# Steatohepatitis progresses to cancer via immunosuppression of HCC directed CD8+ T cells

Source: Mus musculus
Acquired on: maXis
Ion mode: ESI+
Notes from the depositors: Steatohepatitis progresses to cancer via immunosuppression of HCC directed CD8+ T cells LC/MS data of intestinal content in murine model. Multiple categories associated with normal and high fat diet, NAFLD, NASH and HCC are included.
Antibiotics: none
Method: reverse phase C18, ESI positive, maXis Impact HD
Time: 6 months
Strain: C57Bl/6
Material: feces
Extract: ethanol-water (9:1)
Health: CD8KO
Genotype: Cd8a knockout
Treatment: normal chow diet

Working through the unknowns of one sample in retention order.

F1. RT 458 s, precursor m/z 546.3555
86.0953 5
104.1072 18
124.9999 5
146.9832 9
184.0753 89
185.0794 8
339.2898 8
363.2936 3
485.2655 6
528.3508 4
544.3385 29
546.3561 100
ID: Probably LPC 20:3, C28H52NO7P, as [M+H]+.
Peaks: 104.1072: C5H14NO+; 124.9999: C2H6O4P+; 339.2898: C21H39O3+; 528.3508: C28H51NO6P+ (loss of H2O); 546.3561: precursor

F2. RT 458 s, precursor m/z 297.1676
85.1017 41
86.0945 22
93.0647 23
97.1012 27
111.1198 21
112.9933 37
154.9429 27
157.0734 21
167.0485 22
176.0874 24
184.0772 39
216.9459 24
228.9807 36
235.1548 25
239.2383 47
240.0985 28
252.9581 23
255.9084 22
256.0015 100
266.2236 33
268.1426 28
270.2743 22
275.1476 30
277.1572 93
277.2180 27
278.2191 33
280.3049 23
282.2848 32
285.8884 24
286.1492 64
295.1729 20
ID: Low-mass fragments fit 97.1012 C7H13+, 85.1017 C6H13+.

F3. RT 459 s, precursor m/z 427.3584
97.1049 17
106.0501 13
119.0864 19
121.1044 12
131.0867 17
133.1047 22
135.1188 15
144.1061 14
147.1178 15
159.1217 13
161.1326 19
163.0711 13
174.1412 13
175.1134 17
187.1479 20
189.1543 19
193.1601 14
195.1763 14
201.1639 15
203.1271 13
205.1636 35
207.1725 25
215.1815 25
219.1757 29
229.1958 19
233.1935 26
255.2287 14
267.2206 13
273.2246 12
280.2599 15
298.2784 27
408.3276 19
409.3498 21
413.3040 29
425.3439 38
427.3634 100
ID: Ion formula probably C29H47O2+.

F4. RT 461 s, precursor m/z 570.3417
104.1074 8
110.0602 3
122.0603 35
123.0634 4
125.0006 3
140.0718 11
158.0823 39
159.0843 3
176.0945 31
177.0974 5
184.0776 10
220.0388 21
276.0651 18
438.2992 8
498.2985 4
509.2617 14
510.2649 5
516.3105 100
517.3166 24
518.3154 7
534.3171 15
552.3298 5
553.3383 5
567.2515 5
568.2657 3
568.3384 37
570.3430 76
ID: Precursor loses 3 H2O to 516.3105. Low-mass fragments fit 104.1074 C5H14NO+.

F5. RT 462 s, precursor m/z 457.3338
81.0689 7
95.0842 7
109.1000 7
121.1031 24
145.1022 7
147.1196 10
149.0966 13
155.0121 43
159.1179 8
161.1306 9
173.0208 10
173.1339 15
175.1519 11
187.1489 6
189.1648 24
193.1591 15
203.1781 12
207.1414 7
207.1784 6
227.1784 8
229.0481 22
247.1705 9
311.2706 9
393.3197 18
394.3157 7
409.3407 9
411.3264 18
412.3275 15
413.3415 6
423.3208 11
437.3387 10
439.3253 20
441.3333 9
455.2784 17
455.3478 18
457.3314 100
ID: Ion formula probably C29H45O4+.

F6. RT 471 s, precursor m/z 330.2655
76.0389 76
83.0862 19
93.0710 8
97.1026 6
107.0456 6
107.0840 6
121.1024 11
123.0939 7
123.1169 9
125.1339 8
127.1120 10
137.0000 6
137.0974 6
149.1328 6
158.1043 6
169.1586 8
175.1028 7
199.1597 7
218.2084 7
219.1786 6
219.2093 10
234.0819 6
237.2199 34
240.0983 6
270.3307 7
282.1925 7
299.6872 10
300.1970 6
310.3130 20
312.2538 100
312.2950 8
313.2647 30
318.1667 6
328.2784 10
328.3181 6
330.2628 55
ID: [M+H]+ of C18H35NO4; probably 3-hydroxyhexadecanoyl glycine, CCCCCCCCCCCCCC(O)CC(=O)NCC(=O)O or a near isomer. Class: Carboxylic acids and derivatives.
Peaks: 76.0389: C2H6NO2+; 83.0862: C6H11+; 93.0710: C7H9+; 97.1026: C7H13+; 121.1024: C9H13+; 123.1169: C9H15+; 125.1339: C9H17+; 127.1120: C8H15O+; 137.0974: C9H13O+; 149.1328: C11H17+; 169.1586: C11H21O+; 312.2538: C18H34NO3+ (loss of H2O); 330.2628: precursor
Ranked candidates for C18H35NO4 [M+H]+: 75% 3-hydroxyhexadecanoyl glycine, CCCCCCCCCCCCCC(O)CC(=O)NCC(=O)O; 25% not listed

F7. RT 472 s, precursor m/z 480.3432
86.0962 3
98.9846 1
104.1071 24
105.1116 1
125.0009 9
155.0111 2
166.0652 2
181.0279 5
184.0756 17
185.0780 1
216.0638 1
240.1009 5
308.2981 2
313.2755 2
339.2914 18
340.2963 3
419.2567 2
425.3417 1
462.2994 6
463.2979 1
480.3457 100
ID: Likely formula C24H50NO6P ([M+H]+, ion C24H51NO6P+). Class: Glycerophospholipids.
Peaks: 86.0962: C5H12N+; 104.1071: C5H14NO+; 125.0009: C2H6O4P+; 155.0111: C3H8O5P+; 240.1009: C8H19NO5P+; 308.2981: C20H38NO+; 313.2755: C19H37O3+; 339.2914: C21H39O3+; 480.3457: precursor

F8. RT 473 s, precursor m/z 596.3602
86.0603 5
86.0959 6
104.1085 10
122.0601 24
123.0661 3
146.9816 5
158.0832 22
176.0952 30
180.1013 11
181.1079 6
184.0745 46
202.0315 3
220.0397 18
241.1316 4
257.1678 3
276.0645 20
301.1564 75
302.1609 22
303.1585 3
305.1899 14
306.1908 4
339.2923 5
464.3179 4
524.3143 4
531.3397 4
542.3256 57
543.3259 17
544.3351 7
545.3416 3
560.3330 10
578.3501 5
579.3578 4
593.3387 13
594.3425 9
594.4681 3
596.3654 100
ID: Candidate ion formulas, none certain: C35H50NO7+, score 0.73. If C35H50NO7+: peaks explained: 578.3501 C35H48NO6+, 544.3351 C31H46NO7+, 464.3179 C30H42NO3+, 339.2923 C21H39O3+, 305.1899 C22H25O+, 181.1079 C7H17O5+, 180.1013 C10H14NO2+, 158.0832 C7H12NO3+, 122.0601 C7H8NO+, 104.1085 C5H14NO+, 86.0959 C5H12N+, 86.0603 C4H8NO+.

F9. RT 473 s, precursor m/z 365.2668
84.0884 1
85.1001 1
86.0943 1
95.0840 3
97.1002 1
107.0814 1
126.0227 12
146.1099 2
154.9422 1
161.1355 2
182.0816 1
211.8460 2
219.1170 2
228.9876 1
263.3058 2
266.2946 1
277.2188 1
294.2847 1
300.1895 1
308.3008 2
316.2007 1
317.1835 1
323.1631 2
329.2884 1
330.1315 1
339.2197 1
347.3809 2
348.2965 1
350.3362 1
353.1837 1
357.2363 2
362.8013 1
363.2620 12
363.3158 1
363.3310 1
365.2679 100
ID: Ion formula probably C20H38NaO4+. A better scan would help confirm this.

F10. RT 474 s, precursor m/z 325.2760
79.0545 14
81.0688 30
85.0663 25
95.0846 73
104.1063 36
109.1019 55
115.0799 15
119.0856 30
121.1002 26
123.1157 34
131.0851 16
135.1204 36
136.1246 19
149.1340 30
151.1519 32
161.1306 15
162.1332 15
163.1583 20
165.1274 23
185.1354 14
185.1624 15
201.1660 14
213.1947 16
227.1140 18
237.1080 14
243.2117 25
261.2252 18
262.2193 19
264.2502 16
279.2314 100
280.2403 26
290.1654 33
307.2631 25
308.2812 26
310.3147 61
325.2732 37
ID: Ion formula probably C20H37O3+.

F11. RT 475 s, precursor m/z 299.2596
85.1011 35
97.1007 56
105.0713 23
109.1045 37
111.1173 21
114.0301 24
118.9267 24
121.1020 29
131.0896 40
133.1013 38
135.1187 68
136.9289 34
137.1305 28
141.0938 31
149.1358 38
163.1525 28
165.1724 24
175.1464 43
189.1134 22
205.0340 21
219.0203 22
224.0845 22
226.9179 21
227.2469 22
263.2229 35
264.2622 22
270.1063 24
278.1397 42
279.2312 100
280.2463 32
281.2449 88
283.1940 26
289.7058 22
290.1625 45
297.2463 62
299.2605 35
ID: Ion formula probably C18H35O3+. Some main peaks are unassigned, so the spectrum may be mixed.

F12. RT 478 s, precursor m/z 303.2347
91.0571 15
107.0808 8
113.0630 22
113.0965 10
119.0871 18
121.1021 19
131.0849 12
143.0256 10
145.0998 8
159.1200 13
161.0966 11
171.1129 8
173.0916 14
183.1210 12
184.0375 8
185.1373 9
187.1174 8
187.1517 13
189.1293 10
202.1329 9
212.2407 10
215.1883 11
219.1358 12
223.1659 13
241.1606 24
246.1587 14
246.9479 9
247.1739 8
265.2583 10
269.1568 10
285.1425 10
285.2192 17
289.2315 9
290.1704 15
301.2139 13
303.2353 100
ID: The ion is C20H31O2+. A better scan would help confirm this.

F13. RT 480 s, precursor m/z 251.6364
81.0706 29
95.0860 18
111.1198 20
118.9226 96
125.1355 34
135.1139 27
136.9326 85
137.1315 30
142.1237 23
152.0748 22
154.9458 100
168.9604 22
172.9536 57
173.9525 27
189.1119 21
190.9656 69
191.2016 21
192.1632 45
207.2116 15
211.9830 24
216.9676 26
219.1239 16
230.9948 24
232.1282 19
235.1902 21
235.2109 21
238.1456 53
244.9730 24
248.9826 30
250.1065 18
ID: Likely inorganic or metal-containing ion. A better scan would help confirm this.

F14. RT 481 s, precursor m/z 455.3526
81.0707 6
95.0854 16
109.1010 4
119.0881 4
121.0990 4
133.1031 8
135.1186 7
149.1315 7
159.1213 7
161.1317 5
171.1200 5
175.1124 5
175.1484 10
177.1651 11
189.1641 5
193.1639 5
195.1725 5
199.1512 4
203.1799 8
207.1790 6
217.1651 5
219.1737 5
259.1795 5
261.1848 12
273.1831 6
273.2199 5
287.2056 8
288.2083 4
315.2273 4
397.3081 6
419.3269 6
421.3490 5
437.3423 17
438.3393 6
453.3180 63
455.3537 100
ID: Likely formula C30H46O3 ([M+H]+, ion C30H47O3+). Class: Prenol lipids.
Peaks: 81.0707: C6H9+; 95.0854: C7H11+; 109.1010: C8H13+; 133.1031: C10H13+; 135.1186: C10H15+; 175.1124: C12H15O+; 175.1484: C13H19+; 177.1651: C13H21+; 189.1641: C14H21+; 203.1799: C15H23+; 219.1737: C15H23O+; 261.1848: C17H25O2+; 437.3423: C30H45O2+ (loss of H2O); 455.3537: precursor

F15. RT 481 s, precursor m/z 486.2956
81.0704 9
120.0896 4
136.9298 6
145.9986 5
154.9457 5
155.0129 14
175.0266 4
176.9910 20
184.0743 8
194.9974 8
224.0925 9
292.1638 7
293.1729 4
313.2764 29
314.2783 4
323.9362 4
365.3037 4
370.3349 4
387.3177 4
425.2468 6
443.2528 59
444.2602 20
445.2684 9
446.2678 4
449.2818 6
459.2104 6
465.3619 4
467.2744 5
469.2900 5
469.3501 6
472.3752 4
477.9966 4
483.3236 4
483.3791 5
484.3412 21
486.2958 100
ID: Tentatively the lipid LPE O-18:2 (C23H46NO6P, [M+Na]+). A better scan would help confirm this.
Peaks: 81.0704: C6H9+; 145.9986: C2H6NNaO3P+; 292.1638: C11H28NNaO4P+; 313.2764: C19H37O3+; 365.3037: C21H42NaO3+; 370.3349: C22H44NO3+; 425.2468: C21H39NaO5P+ (loss of C2H7NO); 443.2528: C21H41NaO6P+ (loss of C2H5N); 445.2684: C21H43NaO6P+ (loss of C2H3N); 486.2958: precursor

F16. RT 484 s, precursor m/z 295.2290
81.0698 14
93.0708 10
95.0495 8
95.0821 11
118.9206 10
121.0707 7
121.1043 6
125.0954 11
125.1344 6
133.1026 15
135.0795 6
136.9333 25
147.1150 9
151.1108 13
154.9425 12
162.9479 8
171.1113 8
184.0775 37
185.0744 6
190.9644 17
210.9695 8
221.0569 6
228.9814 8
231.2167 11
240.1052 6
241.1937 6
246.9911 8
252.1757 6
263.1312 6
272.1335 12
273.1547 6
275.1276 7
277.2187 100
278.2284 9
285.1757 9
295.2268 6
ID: Ion formula probably C18H31O3+.
